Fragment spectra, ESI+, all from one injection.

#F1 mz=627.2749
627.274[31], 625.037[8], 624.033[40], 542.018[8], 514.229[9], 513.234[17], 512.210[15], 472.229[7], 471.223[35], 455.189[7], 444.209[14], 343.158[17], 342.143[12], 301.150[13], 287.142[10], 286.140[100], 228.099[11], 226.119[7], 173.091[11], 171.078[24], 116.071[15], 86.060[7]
Small ions: 116.071 C5H10NO2+, 86.060 C4H8NO+. No confident formula. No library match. It comes off at 38 s.

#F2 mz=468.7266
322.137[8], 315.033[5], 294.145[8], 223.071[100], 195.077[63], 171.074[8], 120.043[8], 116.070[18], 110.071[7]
Small ions: 116.070 C5H10NO2+, 110.071 C5H8N3+. No confident formula. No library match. It comes off at 132 s.

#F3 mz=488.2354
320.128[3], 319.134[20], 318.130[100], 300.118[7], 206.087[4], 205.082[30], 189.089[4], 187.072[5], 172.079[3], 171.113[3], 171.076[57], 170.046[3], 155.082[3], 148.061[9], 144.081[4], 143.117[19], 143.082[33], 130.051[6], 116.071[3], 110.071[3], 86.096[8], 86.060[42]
[M+H]+ of C20H33N5O9; a weak lead is CC(C)CC(NC(=O)CN)C(=O)N1CC(O)CC1C(=O)NCC(=O)NC(CCC(=O)O)C(=O)O or something close to it. It comes off at 143 s.
Peak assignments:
86.060 = C4H8NO+
86.096 = C5H12N+
143.082 = C6H11N2O2+
143.117 = C7H15N2O+
171.076 = C7H11N2O3+
187.072 = C7H11N2O4+
205.082 = C7H13N2O5+
300.118 = C12H18N3O6+
318.130 = C12H20N3O7+
Structure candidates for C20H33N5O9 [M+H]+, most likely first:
CC(C)CC(NC(=O)CN)C(=O)N1CC(O)CC1C(=O)NCC(=O)NC(CCC(=O)O)C(=O)O, p=26%
CCC(C)C(NC(=O)CN)C(=O)N1CC(O)CC1C(=O)NCC(=O)NC(CCC(=O)O)C(=O)O (in silico), p=4%
none of these, p=70%

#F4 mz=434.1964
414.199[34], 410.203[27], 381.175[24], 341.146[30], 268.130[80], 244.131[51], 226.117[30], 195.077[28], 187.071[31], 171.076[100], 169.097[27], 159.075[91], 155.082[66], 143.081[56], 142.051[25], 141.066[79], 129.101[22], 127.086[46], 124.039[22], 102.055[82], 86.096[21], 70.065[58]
Small ions: 169.097 C8H13N2O2+, 159.075 C6H11N2O3+, 143.081 C6H11N2O2+, 141.066 C6H9N2O2+, 124.039 C6H6NO2+, 102.055 C4H8NO2+, 86.096 C5H12N+, 70.065 C4H8N+. Commonly read as 86.096 (leucine or isoleucine immonium), 70.065 (proline immonium), though other structures fit. No confident formula. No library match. It comes off at 144 s.

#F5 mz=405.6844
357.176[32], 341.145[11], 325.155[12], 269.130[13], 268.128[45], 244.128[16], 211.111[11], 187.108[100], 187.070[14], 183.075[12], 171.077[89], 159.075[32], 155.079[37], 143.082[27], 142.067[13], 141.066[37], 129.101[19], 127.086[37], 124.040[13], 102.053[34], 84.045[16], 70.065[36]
Small ions: 159.075 C6H11N2O3+, 127.086 C6H11N2O+, 84.045 C4H6NO+, 70.065 C4H8N+. Commonly read as 84.045 (glutamate or glutamine fragment), 70.065 (proline immonium), though other structures fit. No confident formula. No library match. It comes off at 145 s.

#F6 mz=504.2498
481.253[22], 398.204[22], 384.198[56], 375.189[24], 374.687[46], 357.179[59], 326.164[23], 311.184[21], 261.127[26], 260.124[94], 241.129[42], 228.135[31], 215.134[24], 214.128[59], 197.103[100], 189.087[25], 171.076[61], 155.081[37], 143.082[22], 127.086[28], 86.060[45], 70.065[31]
Small ions: 171.076 C7H11N2O3+, 127.086 C6H11N2O+, 86.060 C4H8NO+, 70.065 C4H8N+. Commonly read as 70.065 (proline immonium), though other structures fit. No confident formula. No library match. It comes off at 146 s.

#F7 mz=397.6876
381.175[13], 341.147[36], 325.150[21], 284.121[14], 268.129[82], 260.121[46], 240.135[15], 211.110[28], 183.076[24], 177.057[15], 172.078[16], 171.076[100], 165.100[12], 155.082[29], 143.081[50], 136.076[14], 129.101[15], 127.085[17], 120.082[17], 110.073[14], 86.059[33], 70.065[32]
Small ions: 143.081 C6H11N2O2+, 136.076 C8H10NO+, 86.059 C4H8NO+, 70.065 C4H8N+. Commonly read as 70.065 (proline immonium), though other structures fit. No confident formula. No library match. It comes off at 150 s.

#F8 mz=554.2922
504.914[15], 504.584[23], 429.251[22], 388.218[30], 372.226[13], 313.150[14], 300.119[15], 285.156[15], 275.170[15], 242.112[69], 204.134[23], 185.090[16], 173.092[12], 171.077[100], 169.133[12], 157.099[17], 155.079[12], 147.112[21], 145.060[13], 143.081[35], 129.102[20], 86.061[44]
Small ions: 147.112 C6H15N2O2+, 145.060 C5H9N2O3+, 143.081 C6H11N2O2+, 129.102 C6H13N2O+. No confident formula. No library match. It comes off at 150 s.

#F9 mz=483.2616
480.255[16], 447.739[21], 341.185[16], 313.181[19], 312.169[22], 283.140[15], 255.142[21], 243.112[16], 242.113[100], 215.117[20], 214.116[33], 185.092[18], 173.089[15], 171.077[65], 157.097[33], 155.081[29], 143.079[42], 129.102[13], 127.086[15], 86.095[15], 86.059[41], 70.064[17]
Small ions: 129.102 C6H13N2O+, 127.086 C6H11N2O+, 86.059 C4H8NO+, 70.064 C4H8N+. Commonly read as 70.064 (proline immonium), though other structures fit. No confident formula. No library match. It comes off at 151 s.

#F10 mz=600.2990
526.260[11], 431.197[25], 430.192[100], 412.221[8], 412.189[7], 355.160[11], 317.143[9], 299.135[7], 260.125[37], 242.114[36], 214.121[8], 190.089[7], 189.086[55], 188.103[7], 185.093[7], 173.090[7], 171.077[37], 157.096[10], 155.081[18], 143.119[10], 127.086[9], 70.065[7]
C25H42N7O10+; most likely C25H41N7O10 as [M+H]+. No structure assigned. It comes off at 153 s.
Peak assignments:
70.065 = C4H8N+
127.086 = C6H11N2O+
155.081 = C7H11N2O2+
157.096 = C7H13N2O2+
171.077 = C7H11N2O3+
185.093 = C8H13N2O3+
189.086 = C7H13N2O4+
260.125 = C11H14N7O+
299.135 = C12H19N4O5+
317.143 = C11H25O10+
412.221 = C23H30N3O4+
430.192 = C17H28N5O8+
526.260 = C22H36N7O8+ (loss of C3H6O2)

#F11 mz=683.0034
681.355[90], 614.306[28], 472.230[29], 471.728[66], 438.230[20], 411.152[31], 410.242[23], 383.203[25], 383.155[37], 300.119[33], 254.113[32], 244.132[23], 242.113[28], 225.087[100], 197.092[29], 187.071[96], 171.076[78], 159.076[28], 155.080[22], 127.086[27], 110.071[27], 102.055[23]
Small ions: 171.076 C7H11N2O3+, 159.076 C6H11N2O3+, 127.086 C6H11N2O+, 110.071 C5H8N3+, 102.055 C4H8NO2+. Commonly read as 110.071 (histidine immonium), though other structures fit. No confident formula. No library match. It comes off at 157 s.

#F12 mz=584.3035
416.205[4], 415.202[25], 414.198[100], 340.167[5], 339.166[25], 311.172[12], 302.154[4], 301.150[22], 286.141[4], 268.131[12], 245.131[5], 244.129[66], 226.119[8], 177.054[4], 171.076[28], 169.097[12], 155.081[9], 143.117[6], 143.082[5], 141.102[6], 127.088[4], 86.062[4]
Ion formula probably C25H42N7O9+. It comes off at 159 s.
Peak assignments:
141.102 = C7H13N2O+
143.082 = C6H11N2O2+
143.117 = C7H15N2O+
155.081 = C7H11N2O2+
169.097 = C8H13N2O2+
171.076 = C7H11N2O3+
339.166 = C15H23N4O5+
414.198 = C17H28N5O7+

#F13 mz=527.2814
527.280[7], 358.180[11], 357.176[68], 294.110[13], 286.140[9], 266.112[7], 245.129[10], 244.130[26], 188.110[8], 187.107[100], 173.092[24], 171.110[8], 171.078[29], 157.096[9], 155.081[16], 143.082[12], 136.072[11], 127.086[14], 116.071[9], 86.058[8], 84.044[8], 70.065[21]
C23H39N6O8+; most likely C23H38N6O8 as [M+H]+. No structure assigned. It comes off at 162 s.
Peak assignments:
70.065 = C4H8N+
84.044 = C4H6NO+
116.071 = C5H10NO2+
127.086 = C6H11N2O+
136.072 = C3H10N3O3+
143.082 = C6H11N2O2+
155.081 = C7H11N2O2+
173.092 = C7H13N2O3+
187.107 = C8H15N2O3+
245.129 = C14H17N2O2+
266.112 = C12H16N3O4+
286.140 = C12H20N3O5+
294.110 = C15H18O6+•
357.176 = C15H25N4O6+
527.280 = precursor

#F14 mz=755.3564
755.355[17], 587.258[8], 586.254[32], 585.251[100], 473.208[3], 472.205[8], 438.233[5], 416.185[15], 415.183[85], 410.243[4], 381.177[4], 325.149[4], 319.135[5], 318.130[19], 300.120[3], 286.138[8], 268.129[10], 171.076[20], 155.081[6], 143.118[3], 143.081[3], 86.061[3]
Ion formula probably C32H51N8O13+. It comes off at 162 s.
Peak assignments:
155.081 = C7H11N2O2+
171.076 = C7H11N2O3+
286.138 = C12H20N3O5+
410.243 = C24H32N3O3+
755.355 = precursor

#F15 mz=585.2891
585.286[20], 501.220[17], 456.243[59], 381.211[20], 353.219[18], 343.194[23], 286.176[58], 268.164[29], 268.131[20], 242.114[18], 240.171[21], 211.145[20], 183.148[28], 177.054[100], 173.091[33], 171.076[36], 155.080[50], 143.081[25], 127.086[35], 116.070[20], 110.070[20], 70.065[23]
Small ions: 173.091 C7H13N2O3+, 171.076 C7H11N2O3+, 143.081 C6H11N2O2+, 116.070 C5H10NO2+, 70.065 C4H8N+. Commonly read as 70.065 (proline immonium), though other structures fit. No confident formula. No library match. It comes off at 163 s.

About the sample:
Sample origin: Acinonyx jubatus
Acquired on: maXis
Time: DAY 88
Health: healthy
Material: feces
Method: C18 positive ESI maXis
Dataset: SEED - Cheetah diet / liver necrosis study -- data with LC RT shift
